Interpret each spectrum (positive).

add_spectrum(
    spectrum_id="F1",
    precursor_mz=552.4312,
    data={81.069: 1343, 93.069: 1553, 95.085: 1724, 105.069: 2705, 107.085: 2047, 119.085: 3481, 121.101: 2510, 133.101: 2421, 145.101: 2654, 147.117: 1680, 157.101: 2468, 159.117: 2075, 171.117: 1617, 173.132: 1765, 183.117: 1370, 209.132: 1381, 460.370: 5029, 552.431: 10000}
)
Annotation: Low-mass fragments fit 173.132 C13H17+, 171.117 C13H15+, 159.117 C12H15+, 157.101 C12H13+, 147.117 C11H15+, 145.101 C11H13+, 133.101 C10H13+, 121.101 C9H13+, 119.085 C9H11+, 107.085 C8H11+, 105.069 C8H9+, 95.085 C7H11+, 93.069 C7H9+. Formula: undetermined. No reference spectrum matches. Elutes at 1335 s.

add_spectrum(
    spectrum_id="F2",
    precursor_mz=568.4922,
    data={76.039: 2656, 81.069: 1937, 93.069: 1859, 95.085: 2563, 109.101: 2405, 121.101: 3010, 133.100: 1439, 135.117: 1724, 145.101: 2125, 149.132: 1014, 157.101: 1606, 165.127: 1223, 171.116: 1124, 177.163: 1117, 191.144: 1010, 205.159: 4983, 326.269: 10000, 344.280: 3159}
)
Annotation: Best ion formula, uncertain: C34H66NO5+. Elutes at 1326 s.
Assigned peaks: 81.069: C6H9+ | 93.069: C7H9+ | 95.085: C7H11+ | 109.101: C8H13+ | 121.101: C9H13+ | 133.100: C10H13+ | 135.117: C10H15+ | 145.101: C11H13+ | 149.132: C11H17+ | 157.101: C12H13+ | 165.127: C11H17O+ | 171.116: C13H15+ | 177.163: C13H21+ | 205.159: C14H21O+ | 326.269: C19H36NO3+ | 344.280: C19H38NO4+

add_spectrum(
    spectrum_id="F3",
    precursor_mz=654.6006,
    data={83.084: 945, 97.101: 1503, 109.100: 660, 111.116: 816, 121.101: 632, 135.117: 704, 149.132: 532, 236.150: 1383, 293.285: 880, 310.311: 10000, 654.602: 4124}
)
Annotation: Best ion formula, uncertain: C40H80NO5+. Elutes at 1330 s.
Assigned peaks: 83.084: C6H11+ | 97.101: C7H13+ | 109.100: C8H13+ | 111.116: C8H15+ | 121.101: C9H13+ | 149.132: C11H17+ | 236.150: C10H22NO5+ | 293.285: C20H37O+ | 310.311: C20H40NO+ | 654.602: precursor

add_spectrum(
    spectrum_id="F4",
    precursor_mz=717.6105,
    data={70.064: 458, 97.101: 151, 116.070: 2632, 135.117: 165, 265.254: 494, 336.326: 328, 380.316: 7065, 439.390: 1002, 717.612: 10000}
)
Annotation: Low-mass fragments fit 116.070 C5H10NO2+, 70.064 C4H8N+. Formula: undetermined. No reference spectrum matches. Elutes at 1252 s.

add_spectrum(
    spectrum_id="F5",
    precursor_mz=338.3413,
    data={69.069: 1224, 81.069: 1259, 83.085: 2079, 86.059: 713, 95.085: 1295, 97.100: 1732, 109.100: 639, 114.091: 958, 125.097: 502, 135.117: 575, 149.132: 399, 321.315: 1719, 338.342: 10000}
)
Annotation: A weak lead: FA 22:1 amide, C22H43NO, [M+H]+. Elutes at 1339 s.
Assigned peaks: 69.069: C5H9+ | 81.069: C6H9+ | 83.085: C6H11+ | 95.085: C7H11+ | 97.100: C7H13+ | 109.100: C8H13+ | 114.091: C6H12NO+ | 135.117: C10H15+ | 149.132: C11H17+ (loss of C11H27NO) | 321.315: C22H41O+ (loss of NH3) | 338.342: precursor

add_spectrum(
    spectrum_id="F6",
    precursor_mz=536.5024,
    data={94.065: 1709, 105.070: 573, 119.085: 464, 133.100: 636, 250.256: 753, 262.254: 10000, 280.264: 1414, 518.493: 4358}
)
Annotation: Composition C34H66NO3+; not identified further. Elutes at 1293 s.

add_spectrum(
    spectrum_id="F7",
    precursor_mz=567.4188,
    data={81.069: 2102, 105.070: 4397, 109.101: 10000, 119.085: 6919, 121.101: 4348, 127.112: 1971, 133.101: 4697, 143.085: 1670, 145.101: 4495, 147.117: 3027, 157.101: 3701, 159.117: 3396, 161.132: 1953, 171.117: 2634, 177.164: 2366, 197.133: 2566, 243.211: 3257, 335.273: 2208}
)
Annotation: Best ion formula, uncertain: C40H55O2+. This spectrum alone may not be enough to confirm it. Elutes at 1315 s.
Assigned peaks: 81.069: C6H9+ | 105.070: C8H9+ | 109.101: C8H13+ | 119.085: C9H11+ | 121.101: C9H13+ | 127.112: C8H15O+ | 133.101: C10H13+ | 143.085: C11H11+ | 145.101: C11H13+ | 147.117: C11H15+ | 157.101: C12H13+ | 159.117: C12H15+ | 161.132: C12H17+ | 171.117: C13H15+ | 177.164: C13H21+ | 197.133: C15H17+ | 243.211: C18H27+ | 335.273: C25H35+

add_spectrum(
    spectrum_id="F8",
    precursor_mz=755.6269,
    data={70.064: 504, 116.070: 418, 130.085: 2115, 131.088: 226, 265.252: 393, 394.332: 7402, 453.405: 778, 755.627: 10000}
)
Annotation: Low-mass fragments fit 116.070 C5H10NO2+. Ranked ion formulas (unconfirmed): C47H83N2O5+ (84% of fragment height). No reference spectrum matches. Elutes at 1253 s.

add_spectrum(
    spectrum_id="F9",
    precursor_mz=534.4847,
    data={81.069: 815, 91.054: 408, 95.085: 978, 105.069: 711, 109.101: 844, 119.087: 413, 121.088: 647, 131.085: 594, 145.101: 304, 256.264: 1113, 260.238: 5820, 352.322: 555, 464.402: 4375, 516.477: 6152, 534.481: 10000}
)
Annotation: Low-mass fragments fit 131.085 C10H11+, 109.101 C8H13+, 105.069 C8H9+, 95.085 C7H11+, 91.054 C7H7+, 81.069 C6H9+. Formula: undetermined. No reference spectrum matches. Elutes at 1249 s.

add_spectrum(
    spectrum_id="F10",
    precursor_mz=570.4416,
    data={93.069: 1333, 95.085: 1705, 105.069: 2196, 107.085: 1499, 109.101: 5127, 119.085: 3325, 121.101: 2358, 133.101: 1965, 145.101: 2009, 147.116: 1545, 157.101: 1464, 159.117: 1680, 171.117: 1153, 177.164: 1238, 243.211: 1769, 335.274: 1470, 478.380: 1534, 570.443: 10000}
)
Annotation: Low-mass fragments fit 171.117 C13H15+, 159.117 C12H15+, 157.101 C12H13+, 147.116 C11H15+, 145.101 C11H13+, 133.101 C10H13+, 121.101 C9H13+, 119.085 C9H11+, 109.101 C8H13+, 107.085 C8H11+, 105.069 C8H9+, 95.085 C7H11+, 93.069 C7H9+. Ranked ion formulas (unconfirmed): C38H56N3O+ (100% of fragment height). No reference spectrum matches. Elutes at 1313 s.

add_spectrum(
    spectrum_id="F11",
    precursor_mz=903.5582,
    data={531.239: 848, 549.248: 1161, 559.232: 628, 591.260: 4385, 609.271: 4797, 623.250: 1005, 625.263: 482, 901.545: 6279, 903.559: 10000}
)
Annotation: Best ion formula, uncertain: C55H75N4O7+. Class: Tetrapyrroles and derivatives. Elutes at 1391 s.
Assigned peaks: 531.239: C33H31N4O3+ | 549.248: C33H33N4O4+ | 559.232: C34H31N4O4+ | 591.260: C35H35N4O5+ | 609.271: C35H37N4O6+ | 623.250: C35H35N4O7+ | 625.263: C35H37N4O7+ | 903.559: precursor

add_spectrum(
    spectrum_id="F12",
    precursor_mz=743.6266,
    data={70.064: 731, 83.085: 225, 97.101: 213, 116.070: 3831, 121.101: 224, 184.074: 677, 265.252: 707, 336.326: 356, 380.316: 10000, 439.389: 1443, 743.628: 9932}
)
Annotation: Low-mass fragments fit 116.070 C5H10NO2+, 70.064 C4H8N+. Formula: undetermined. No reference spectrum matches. Elutes at 1421 s.

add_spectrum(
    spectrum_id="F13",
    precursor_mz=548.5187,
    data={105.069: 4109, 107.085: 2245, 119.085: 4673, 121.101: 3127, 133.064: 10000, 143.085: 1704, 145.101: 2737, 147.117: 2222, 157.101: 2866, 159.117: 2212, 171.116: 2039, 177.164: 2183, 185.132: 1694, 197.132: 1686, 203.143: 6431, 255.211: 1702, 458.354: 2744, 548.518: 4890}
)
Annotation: Low-mass fragments fit 171.116 C13H15+, 159.117 C12H15+, 157.101 C12H13+, 147.117 C11H15+, 145.101 C11H13+, 143.085 C11H11+, 121.101 C9H13+, 119.085 C9H11+, 107.085 C8H11+, 105.069 C8H9+. Formula: undetermined. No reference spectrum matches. Elutes at 1361 s.

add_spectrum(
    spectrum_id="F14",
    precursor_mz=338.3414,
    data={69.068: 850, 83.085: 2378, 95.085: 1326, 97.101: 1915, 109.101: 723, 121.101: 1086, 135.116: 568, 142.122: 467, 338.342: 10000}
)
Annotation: A weak lead: FA 22:1 amide, C22H43NO, [M+H]+. Elutes at 1415 s.
Assigned peaks: 83.085: C6H11+ | 95.085: C7H11+ | 97.101: C7H13+ | 109.101: C8H13+ | 121.101: C9H13+ | 135.116: C10H15+ | 142.122: C8H16NO+ (loss of C14H28) | 338.342: precursor

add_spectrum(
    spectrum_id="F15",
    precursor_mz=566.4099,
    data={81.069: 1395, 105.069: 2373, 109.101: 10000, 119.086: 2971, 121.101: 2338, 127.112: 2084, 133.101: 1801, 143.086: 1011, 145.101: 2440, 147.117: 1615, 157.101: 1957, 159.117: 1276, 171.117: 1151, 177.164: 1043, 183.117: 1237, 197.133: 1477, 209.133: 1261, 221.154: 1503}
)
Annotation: Low-mass fragments fit 171.117 C13H15+, 159.117 C12H15+, 157.101 C12H13+, 147.117 C11H15+, 145.101 C11H13+, 143.086 C11H11+, 133.101 C10H13+, 127.112 C8H15O+, 121.101 C9H13+, 119.086 C9H11+, 109.101 C8H13+, 105.069 C8H9+, 81.069 C6H9+. Formula: undetermined. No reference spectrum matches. Elutes at 1264 s.

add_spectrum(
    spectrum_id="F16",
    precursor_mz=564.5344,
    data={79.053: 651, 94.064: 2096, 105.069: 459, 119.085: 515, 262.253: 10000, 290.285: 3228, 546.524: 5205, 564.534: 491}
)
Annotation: Likely formula C36H69NO3 ([M+H]+, ion C36H70NO3+). Class: Fatty Acyls. Elutes at 1388 s.
Assigned peaks: 79.053: C6H7+ | 94.064: C6H8N+ | 105.069: C8H9+ | 119.085: C9H11+ | 262.253: C18H32N+ | 546.524: C36H68NO2+ (loss of H2O) | 564.534: precursor

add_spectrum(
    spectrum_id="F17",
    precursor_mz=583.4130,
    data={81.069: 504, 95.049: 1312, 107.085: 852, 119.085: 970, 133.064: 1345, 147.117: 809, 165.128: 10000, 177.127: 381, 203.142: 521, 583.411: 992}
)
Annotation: Ranked ion formulas (unconfirmed): C40H55O3+ (100% of fragment height). Top candidate: [M+H]+ of C40H54O3. Assuming C40H55O3+: assigned ions: 203.142 C14H19O+, 165.128 C11H17O+, 147.117 C11H15+, 133.064 C9H9O+, 119.085 C9H11+, 107.085 C8H11+, 95.049 C6H7O+, 81.069 C6H9+. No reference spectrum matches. Elutes at 1239 s.

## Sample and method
Sample origin: Acanthophora
Mass spectrometer: impact II
Preparation in this study: Organic extracts (MeOH; BuOH and EtOAc fractions of Dichothrix) analyzed by LC-MS/MS on a Bruker impact II.
Title: Sea Urchin Feeding studies
